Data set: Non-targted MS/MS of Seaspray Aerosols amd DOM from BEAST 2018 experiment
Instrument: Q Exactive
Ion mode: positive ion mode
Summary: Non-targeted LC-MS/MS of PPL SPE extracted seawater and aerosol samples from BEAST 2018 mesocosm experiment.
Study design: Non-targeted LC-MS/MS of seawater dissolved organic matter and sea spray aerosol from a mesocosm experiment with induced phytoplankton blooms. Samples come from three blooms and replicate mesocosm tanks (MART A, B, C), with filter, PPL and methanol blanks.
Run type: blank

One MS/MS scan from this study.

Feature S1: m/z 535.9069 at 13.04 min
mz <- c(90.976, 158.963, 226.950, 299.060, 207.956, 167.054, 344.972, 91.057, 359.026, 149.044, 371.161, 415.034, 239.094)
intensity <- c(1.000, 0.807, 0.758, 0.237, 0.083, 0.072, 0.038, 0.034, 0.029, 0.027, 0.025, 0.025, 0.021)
Reads as inorganic or metal-containing ion. Confidence 0.80.
